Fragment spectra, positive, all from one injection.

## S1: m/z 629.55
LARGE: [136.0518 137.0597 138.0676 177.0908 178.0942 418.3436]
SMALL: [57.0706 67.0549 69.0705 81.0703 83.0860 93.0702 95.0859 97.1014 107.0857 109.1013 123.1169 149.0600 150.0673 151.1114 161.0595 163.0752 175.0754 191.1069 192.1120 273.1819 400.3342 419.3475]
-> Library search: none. Formula: undetermined. Small ions: 123.1169 C9H15+, 109.1013 C8H13+, 107.0857 C8H11+, 97.1014 C7H13+, 95.0859 C7H11+, 93.0702 C7H9+, 83.0860 C6H11+, 81.0703 C6H9+, 69.0705 C5H9+, 67.0549 C5H7+, 57.0706 C4H9+. Retention time: 518 s.

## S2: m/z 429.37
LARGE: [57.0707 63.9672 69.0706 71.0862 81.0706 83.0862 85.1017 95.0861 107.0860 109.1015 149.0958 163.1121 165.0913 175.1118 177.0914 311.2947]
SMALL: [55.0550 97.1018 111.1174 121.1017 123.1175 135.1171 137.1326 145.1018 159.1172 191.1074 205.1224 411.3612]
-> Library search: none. Formula: undetermined. Small ions: 163.1121 C11H15O+, 159.1172 C12H15+, 145.1018 C11H13+, 137.1326 C10H17+, 123.1175 C9H15+, 111.1174 C8H15+, 109.1015 C8H13+, 107.0860 C8H11+, 97.1018 C7H13+, 95.0861 C7H11+, 85.1017 C6H13+, 83.0862 C6H11+, 81.0706 C6H9+, 71.0862 C5H11+, 69.0706 C5H9+, 55.0550 C4H7+. Retention time: 520 s.

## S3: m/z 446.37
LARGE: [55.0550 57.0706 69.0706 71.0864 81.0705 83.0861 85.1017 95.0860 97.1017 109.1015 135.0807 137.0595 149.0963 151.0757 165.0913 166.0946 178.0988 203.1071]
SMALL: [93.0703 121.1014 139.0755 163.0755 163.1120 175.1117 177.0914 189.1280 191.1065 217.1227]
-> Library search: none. Formula: undetermined. Small ions: 163.1120 C11H15O+, 149.0963 C10H13O+, 135.0807 C9H11O+, 109.1015 C8H13+, 97.1017 C7H13+, 95.0860 C7H11+, 93.0703 C7H9+, 85.1017 C6H13+, 83.0861 C6H11+, 81.0705 C6H9+, 71.0864 C5H11+, 69.0706 C5H9+, 57.0706 C4H9+, 55.0550 C4H7+. Retention time: 520 s.

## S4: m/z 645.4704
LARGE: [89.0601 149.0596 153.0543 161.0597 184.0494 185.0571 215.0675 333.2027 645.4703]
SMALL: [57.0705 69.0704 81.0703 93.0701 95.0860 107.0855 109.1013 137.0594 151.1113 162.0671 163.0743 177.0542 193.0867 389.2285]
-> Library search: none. Formula: undetermined. Small ions: 109.1013 C8H13+, 107.0855 C8H11+, 95.0860 C7H11+, 93.0701 C7H9+, 89.0601 C4H9O2+, 81.0703 C6H9+, 69.0704 C5H9+, 57.0705 C4H9+. Possible markers: 89.0601 (polyethylene glycol unit). Retention time: 518 s.

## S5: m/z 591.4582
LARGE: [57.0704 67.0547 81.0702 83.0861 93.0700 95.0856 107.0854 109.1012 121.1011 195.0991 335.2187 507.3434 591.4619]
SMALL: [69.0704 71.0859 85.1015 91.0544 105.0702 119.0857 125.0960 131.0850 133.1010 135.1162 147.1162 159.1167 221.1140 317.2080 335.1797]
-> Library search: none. Formula: undetermined. Small ions: 159.1167 C12H15+, 119.0857 C9H11+, 109.1012 C8H13+, 107.0854 C8H11+, 105.0702 C8H9+, 95.0856 C7H11+, 93.0700 C7H9+, 91.0544 C7H7+, 85.1015 C6H13+, 83.0861 C6H11+, 81.0702 C6H9+, 71.0859 C5H11+, 69.0704 C5H9+, 67.0547 C5H7+, 57.0704 C4H9+. Retention time: 522 s.

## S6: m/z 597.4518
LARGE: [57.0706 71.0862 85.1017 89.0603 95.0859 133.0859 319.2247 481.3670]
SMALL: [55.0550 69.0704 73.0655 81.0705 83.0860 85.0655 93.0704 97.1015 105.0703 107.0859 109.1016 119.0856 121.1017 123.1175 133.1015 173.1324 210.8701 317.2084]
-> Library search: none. Formula: undetermined. Small ions: 109.1016 C8H13+, 107.0859 C8H11+, 105.0703 C8H9+, 95.0859 C7H11+, 93.0704 C7H9+, 89.0603 C4H9O2+, 85.1017 C6H13+, 83.0860 C6H11+, 81.0705 C6H9+, 71.0862 C5H11+, 69.0704 C5H9+, 57.0706 C4H9+, 55.0550 C4H7+. Possible markers: 89.0603 (polyethylene glycol unit). Retention time: 521 s.

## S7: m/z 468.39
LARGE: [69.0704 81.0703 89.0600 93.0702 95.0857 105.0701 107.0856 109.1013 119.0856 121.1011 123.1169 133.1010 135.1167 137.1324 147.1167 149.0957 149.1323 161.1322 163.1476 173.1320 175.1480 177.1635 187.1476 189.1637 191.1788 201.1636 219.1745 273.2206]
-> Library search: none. Formula: undetermined. Small ions: 173.1320 C13H17+, 161.1322 C12H17+, 149.1323 C11H17+, 147.1167 C11H15+, 137.1324 C10H17+, 123.1169 C9H15+, 119.0856 C9H11+, 109.1013 C8H13+, 107.0856 C8H11+, 105.0701 C8H9+, 95.0857 C7H11+, 93.0702 C7H9+, 89.0600 C4H9O2+, 81.0703 C6H9+, 69.0704 C5H9+. Possible markers: 89.0600 (polyethylene glycol unit). Retention time: 519 s.

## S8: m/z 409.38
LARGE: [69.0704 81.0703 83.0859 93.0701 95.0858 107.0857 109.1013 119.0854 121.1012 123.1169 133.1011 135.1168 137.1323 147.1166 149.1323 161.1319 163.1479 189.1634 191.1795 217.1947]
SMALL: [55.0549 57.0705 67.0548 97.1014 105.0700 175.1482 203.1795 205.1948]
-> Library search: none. Formula: undetermined. Small ions: 163.1479 C12H19+, 149.1323 C11H17+, 147.1166 C11H15+, 137.1323 C10H17+, 123.1169 C9H15+, 119.0854 C9H11+, 109.1013 C8H13+, 107.0857 C8H11+, 105.0700 C8H9+, 97.1014 C7H13+, 95.0858 C7H11+, 93.0701 C7H9+, 83.0859 C6H11+, 81.0703 C6H9+, 69.0704 C5H9+, 67.0548 C5H7+, 57.0705 C4H9+, 55.0549 C4H7+. Retention time: 517 s.

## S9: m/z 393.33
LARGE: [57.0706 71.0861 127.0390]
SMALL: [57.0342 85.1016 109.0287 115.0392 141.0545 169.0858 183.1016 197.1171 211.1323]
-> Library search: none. Formula: undetermined. Small ions: 127.0390 C6H7O3+, 115.0392 C5H7O3+, 109.0287 C6H5O2+, 85.1016 C6H13+, 71.0861 C5H11+, 57.0706 C4H9+. Retention time: 522 s.

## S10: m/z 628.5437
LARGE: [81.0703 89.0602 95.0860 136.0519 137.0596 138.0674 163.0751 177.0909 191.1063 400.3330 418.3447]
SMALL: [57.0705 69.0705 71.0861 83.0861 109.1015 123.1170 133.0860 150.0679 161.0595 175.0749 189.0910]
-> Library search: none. Formula: undetermined. Small ions: 123.1170 C9H15+, 109.1015 C8H13+, 95.0860 C7H11+, 89.0602 C4H9O2+, 83.0861 C6H11+, 81.0703 C6H9+, 71.0861 C5H11+, 69.0705 C5H9+, 57.0705 C4H9+. Possible markers: 89.0602 (polyethylene glycol unit). Retention time: 521 s.

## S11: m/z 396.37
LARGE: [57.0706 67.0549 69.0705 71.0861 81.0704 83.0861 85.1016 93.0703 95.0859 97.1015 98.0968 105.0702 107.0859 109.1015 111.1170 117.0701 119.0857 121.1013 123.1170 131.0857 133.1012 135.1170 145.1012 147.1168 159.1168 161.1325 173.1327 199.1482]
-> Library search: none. Formula: undetermined. Small ions: 173.1327 C13H17+, 161.1325 C12H17+, 159.1168 C12H15+, 147.1168 C11H15+, 145.1012 C11H13+, 131.0857 C10H11+, 123.1170 C9H15+, 119.0857 C9H11+, 117.0701 C9H9+, 111.1170 C8H15+, 109.1015 C8H13+, 107.0859 C8H11+, 105.0702 C8H9+, 98.0968 C6H12N+, 97.1015 C7H13+, 95.0859 C7H11+, 93.0703 C7H9+, 85.1016 C6H13+, 83.0861 C6H11+, 81.0704 C6H9+, 71.0861 C5H11+, 69.0705 C5H9+, 67.0549 C5H7+, 57.0706 C4H9+. Retention time: 517 s.

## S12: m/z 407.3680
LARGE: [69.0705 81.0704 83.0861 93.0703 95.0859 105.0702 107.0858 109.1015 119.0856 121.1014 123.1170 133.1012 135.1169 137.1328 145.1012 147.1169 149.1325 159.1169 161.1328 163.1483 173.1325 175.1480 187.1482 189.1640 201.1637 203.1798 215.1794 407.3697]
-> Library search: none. Formula: undetermined. Small ions: 173.1325 C13H17+, 163.1483 C12H19+, 161.1328 C12H17+, 159.1169 C12H15+, 149.1325 C11H17+, 147.1169 C11H15+, 145.1012 C11H13+, 137.1328 C10H17+, 123.1170 C9H15+, 119.0856 C9H11+, 109.1015 C8H13+, 107.0858 C8H11+, 105.0702 C8H9+, 95.0859 C7H11+, 93.0703 C7H9+, 83.0861 C6H11+, 81.0704 C6H9+, 69.0705 C5H9+. Retention time: 517 s.

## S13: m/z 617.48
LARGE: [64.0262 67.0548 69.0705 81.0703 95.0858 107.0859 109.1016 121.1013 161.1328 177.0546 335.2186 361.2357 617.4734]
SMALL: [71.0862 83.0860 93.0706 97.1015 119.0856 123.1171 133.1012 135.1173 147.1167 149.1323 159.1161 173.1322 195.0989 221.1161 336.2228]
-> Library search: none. Formula: undetermined. Small ions: 173.1322 C13H17+, 161.1328 C12H17+, 149.1323 C11H17+, 147.1167 C11H15+, 123.1171 C9H15+, 119.0856 C9H11+, 109.1016 C8H13+, 107.0859 C8H11+, 97.1015 C7H13+, 95.0858 C7H11+, 93.0706 C7H9+, 83.0860 C6H11+, 81.0703 C6H9+, 71.0862 C5H11+, 69.0705 C5H9+, 67.0548 C5H7+. Retention time: 523 s.

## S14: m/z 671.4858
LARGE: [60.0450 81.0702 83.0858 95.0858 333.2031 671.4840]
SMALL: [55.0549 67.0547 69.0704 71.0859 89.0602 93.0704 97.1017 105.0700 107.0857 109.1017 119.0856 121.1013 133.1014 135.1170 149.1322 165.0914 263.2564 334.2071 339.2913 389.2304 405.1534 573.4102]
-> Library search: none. Formula: undetermined. Small ions: 149.1322 C11H17+, 119.0856 C9H11+, 109.1017 C8H13+, 107.0857 C8H11+, 105.0700 C8H9+, 97.1017 C7H13+, 95.0858 C7H11+, 93.0704 C7H9+, 89.0602 C4H9O2+, 83.0858 C6H11+, 81.0702 C6H9+, 71.0859 C5H11+, 69.0704 C5H9+, 67.0547 C5H7+, 60.0450 C2H6NO+, 55.0549 C4H7+. Possible markers: 89.0602 (polyethylene glycol unit). Retention time: 519 s.

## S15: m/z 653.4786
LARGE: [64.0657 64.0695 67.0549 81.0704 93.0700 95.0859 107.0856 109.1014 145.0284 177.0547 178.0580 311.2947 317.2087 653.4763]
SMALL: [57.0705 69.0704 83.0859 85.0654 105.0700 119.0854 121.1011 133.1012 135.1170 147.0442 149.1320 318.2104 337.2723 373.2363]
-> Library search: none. Formula: undetermined. Small ions: 119.0854 C9H11+, 109.1014 C8H13+, 107.0856 C8H11+, 105.0700 C8H9+, 95.0859 C7H11+, 93.0700 C7H9+, 85.0654 C5H9O+, 83.0859 C6H11+, 81.0704 C6H9+, 69.0704 C5H9+, 67.0549 C5H7+, 57.0705 C4H9+. Retention time: 516 s.

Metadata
Organism: Euphorbiaceae
Mass spectrometer: Q-Exactive Plus
Preparation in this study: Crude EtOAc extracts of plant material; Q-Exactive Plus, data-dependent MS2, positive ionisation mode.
Extract: ethyl acetate
Method: Q-Exactive Plus, ddMS2, positive mode
Setting: New Caledonia
Material: plant crude extract
Dataset: New Caledonian Euphorbiaceae part1
